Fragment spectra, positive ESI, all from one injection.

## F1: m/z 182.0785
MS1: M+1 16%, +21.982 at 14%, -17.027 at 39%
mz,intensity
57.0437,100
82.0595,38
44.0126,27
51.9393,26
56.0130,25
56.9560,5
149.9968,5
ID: The ion is C9H12NO3+. This scan alone may not settle the call. Much of the strong signal is not assigned to this ion. Observed at 239 s. CE 20.

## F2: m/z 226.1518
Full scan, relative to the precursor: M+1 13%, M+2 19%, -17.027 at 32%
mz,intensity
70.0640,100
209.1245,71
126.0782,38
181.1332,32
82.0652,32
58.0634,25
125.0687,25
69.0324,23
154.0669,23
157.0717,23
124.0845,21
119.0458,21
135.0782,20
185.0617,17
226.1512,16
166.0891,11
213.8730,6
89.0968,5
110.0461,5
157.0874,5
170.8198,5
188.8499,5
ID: Best ion formula, uncertain: C11H20N3O2+. This scan alone may not settle the call. Confidence 0.69. Observed at 240 s. CE 20.
Fragment ions: 58.0634: C3H8N+; 69.0324: C4H5O+; 70.0640: C4H8N+; 82.0652: C5H8N+; 89.0968: C5H13O+; 124.0845: C6H10N3+; 125.0687: C6H9N2O+; 181.1332: C10H17N2O+ (CH3NO lost); 226.1512: C11H20N3O2+ precursor

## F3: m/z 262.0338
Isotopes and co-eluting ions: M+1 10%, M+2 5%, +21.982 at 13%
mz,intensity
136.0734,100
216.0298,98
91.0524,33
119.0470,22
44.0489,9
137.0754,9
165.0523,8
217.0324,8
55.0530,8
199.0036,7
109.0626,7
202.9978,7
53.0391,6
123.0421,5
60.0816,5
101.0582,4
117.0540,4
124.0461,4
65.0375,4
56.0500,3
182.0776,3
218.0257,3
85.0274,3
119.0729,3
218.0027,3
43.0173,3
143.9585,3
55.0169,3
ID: [M+H]+ of C9H11NO6S, probably tyrosine O-sulfate, NC(Cc1ccc(OS(=O)(=O)O)cc1)C(=O)O. Likely class: Carboxylic acids and derivatives. Confidence 0.74. Observed at 240 s. CE 20.
Fragment ions: 44.0489: C2H6N+; 53.0391: C4H5+; 55.0530: C4H7+; 91.0524: C7H7+ benzyl/tropylium; 109.0626: C7H9O+; 119.0470: C8H7O+; 123.0421: C7H7O2+; 136.0734: C8H10NO+ tyrosine immonium; 165.0523: C9H9O3+ (H3NO3S lost); 199.0036: C8H7O4S+ (CH5NO2 lost); 202.9978: C7H7O5S+ (C2H5NO lost); 216.0298: C8H10NO4S+ (CH2O2 lost)
Candidates for C9H11NO6S [M+H]+, with the chance of each: 0.74 tyrosine O-sulfate, NC(Cc1ccc(OS(=O)(=O)O)cc1)C(=O)O; 0.26 none of these

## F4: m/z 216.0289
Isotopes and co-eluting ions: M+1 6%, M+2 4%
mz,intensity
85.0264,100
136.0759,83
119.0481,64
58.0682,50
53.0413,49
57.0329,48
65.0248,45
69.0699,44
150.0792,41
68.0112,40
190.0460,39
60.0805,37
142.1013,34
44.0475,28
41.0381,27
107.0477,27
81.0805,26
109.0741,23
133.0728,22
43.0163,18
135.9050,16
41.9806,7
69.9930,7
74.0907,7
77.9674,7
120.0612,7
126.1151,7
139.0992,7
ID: Fragments with one fitting formula: 68.0112 C3H2NO+, 60.0805 C3H10N+, 44.0475 C2H6N+, 43.0163 C2H3O+. Candidate ion formulas, none certain: C8H10NO4S+, score 0.39. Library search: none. Observed at 240 s. CE 20.

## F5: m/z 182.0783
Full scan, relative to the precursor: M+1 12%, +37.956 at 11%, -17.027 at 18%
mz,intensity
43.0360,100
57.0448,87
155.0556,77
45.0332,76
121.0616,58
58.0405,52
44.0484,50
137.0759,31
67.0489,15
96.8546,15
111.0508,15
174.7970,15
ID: Best ion formula, uncertain: C9H12NO3+. This scan alone may not settle the call. Much of the strong signal is not assigned to this ion. Observed at 240 s. CE 20.

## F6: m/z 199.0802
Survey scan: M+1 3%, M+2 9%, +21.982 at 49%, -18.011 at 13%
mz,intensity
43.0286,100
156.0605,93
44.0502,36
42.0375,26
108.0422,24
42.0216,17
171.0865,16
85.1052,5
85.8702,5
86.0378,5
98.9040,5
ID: Likely formula C7H10N4O3 ([M+H]+, ion C7H11N4O3+). This scan alone may not settle the call. Confidence 0.90. Observed at 240 s. CE 20.
Fragment ions: 44.0502: C2H6N+; 171.0865: C6H11N4O2+ (CO lost)
Candidates for C7H10N4O3 [M+H]+, with the chance of each: 0.09 N-(2-amino-4,6-dimethoxypyrimidin-5-yl)formamide, COc1nc(N)nc(OC)c1NC=O; 0.03 6-Amino-5-(N-methylformylamino)-1-methyluracil, CN(C=O)c1c(N)n(C)c(=O)[nH]c1=O; 0.88 none of these

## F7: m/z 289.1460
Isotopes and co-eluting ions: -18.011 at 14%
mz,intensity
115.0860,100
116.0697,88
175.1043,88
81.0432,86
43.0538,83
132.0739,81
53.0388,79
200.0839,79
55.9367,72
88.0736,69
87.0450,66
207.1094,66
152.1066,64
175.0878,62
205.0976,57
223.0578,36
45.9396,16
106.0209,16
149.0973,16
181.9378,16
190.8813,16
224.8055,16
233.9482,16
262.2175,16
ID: Fragments with one fitting formula: 116.0697 C5H10NO2+, 115.0860 C5H11N2O+, 88.0736 C4H10NO+, 87.0450 C4H7O2+, 53.0388 C4H5+, 43.0538 C3H7+. No confident formula. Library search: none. Observed at 240 s. CE 20.

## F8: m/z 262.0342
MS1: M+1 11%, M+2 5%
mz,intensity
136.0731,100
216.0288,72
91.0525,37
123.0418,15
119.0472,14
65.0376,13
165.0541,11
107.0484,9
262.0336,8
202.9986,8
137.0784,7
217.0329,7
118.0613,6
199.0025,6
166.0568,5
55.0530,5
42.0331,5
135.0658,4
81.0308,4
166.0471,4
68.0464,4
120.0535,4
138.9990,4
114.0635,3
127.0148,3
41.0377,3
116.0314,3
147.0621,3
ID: The ion is C9H12NO6S+. Observed at 240 s. CE 20.

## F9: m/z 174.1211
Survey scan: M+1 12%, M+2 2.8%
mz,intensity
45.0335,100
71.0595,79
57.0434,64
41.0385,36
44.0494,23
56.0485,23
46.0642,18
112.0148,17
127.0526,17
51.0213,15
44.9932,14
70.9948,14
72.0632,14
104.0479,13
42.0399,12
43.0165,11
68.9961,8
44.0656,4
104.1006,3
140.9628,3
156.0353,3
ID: Tentatively 4-[[amino(dimethylamino)methylidene]amino]butanoic acid, CN(C)C(N)=NCCCC(=O)O (C7H15N3O2, [M+H]+). Likely class: Carboxylic acids and derivatives. Confidence 0.66. Observed at 240 s. CE 20.
Fragment ions: 41.0385: C3H5+; 43.0165: C2H3O+; 44.0494: C2H6N+; 45.0335: C2H5O+; 46.0642: C2H8N+; 51.0213: C4H3+; 56.0485: C3H6N+; 57.0434: C2H5N2+; 68.9961: C3HO2+; 71.0595: C3H7N2+
Candidates for C7H15N3O2 [M+H]+, with the chance of each: 0.66 4-[[amino(dimethylamino)methylidene]amino]butanoic acid, CN(C)C(N)=NCCCC(=O)O; 0.04 4-[methyl-(N'-methylcarbamimidoyl)amino]butanoic acid, CN=C(N)N(C)CCCC(=O)O; 0.30 none of these

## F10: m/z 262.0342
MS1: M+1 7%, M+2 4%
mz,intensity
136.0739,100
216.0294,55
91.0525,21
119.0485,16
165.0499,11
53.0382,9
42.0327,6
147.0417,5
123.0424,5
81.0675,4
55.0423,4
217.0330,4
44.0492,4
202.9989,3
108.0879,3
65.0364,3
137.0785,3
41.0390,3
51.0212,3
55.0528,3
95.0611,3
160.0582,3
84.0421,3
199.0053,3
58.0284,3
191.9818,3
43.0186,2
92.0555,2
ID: [M+H]+ of C9H11NO6S, probably tyrosine O-sulfate, NC(Cc1ccc(OS(=O)(=O)O)cc1)C(=O)O. Likely class: Carboxylic acids and derivatives. Confidence 0.74. Observed at 241 s. CE 20.
Fragment ions: 42.0327: C2H4N+; 53.0382: C4H5+; 91.0525: C7H7+ benzyl/tropylium; 119.0485: C8H7O+; 123.0424: C7H7O2+; 136.0739: C8H10NO+ tyrosine immonium; 216.0294: C8H10NO4S+ (CH2O2 lost)
Candidates for C9H11NO6S [M+H]+, with the chance of each: 0.74 tyrosine O-sulfate, NC(Cc1ccc(OS(=O)(=O)O)cc1)C(=O)O; 0.26 none of these

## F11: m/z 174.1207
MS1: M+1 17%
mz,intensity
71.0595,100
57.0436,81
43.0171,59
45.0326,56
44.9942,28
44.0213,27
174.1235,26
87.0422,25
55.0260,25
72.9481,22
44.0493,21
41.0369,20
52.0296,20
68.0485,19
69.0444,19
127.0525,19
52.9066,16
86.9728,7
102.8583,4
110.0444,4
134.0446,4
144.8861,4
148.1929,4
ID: Tentatively 4-[[amino(dimethylamino)methylidene]amino]butanoic acid, CN(C)C(N)=NCCCC(=O)O (C7H15N3O2, [M+H]+). Likely class: Carboxylic acids and derivatives. This scan alone may not settle the call. Confidence 0.64. Observed at 241 s. CE 20.
Fragment ions: 41.0369: C3H5+; 43.0171: C2H3O+; 44.0493: C2H6N+; 45.0326: C2H5O+; 57.0436: C2H5N2+; 68.0485: C4H6N+; 69.0444: C3H5N2+; 71.0595: C3H7N2+; 174.1235: C7H16N3O2+ precursor
Candidates for C7H15N3O2 [M+H]+, with the chance of each: 0.64 4-[[amino(dimethylamino)methylidene]amino]butanoic acid, CN(C)C(N)=NCCCC(=O)O; 0.04 4-[methyl-(N'-methylcarbamimidoyl)amino]butanoic acid, CN=C(N)N(C)CCCC(=O)O; 0.32 none of these

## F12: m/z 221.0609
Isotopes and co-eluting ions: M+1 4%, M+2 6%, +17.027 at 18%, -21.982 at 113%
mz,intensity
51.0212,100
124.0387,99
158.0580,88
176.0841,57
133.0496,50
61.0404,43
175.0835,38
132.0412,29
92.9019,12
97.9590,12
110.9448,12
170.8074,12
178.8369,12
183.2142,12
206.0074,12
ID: Best ion formula, uncertain: C7H10N4NaO3+. This ion alone may not settle the call. Confidence 0.62. Observed at 241 s. CE 20.
Fragment ions: 124.0387: C6H6NO2+ (CH4N3NaO lost)

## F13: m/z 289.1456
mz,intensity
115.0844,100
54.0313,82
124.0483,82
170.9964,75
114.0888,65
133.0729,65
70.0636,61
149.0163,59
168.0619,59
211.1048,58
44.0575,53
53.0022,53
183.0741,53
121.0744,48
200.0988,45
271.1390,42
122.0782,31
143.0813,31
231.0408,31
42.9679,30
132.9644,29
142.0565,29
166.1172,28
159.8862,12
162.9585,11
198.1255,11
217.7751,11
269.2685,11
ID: Fragments with one fitting formula: 115.0844 C5H11N2O+, 70.0636 C4H8N+. Commonly read as 70.0636 (proline immonium), though other structures fit. No confident formula. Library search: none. Observed at 241 s. CE 20.

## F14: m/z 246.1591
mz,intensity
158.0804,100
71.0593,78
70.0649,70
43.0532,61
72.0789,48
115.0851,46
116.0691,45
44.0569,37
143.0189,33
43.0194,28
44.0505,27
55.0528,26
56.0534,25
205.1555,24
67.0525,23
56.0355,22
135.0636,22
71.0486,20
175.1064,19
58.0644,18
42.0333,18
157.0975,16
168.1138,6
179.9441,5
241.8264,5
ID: Fragments with one fitting formula: 115.0851 C5H11N2O+, 72.0789 C4H10N+, 71.0593 C3H7N2+, 70.0649 C4H8N+, 58.0644 C3H8N+, 55.0528 C4H7+, 44.0505 C2H6N+, 43.0532 C3H7+, 43.0194 C2H3O+, 42.0333 C2H4N+. Commonly read as 70.0649 (proline immonium), though other structures fit. No confident formula. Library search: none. Observed at 241 s. CE 20.

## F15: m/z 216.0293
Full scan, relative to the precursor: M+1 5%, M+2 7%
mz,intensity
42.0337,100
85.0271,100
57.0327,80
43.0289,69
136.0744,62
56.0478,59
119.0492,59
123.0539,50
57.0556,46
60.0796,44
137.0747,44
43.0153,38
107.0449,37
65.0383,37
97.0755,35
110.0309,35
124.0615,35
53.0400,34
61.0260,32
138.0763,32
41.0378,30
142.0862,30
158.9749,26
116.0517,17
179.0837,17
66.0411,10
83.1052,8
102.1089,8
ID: Losses from the precursor: SO3 to 136.0744. Fragments with one fitting formula: 57.0327 C3H5O+, 56.0478 C3H6N+, 53.0400 C4H5+, 42.0337 C2H4N+, 41.0378 C3H5+. Candidate ion formulas, none certain: C8H10NO4S+, score 0.40. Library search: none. Observed at 241 s. CE 20.

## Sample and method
Organism: Homo sapiens
Mass spectrometer: Bruker TIMS tof MS
Material: urine
Extract: untreated raw urine
This injection: factor: Metabolite peak Area; chromatography: Reversed phase; Bruker Intensity Solo 1.8 C18-2 (2.1 × 100 mm 1.8 μm 90 Å)
Title: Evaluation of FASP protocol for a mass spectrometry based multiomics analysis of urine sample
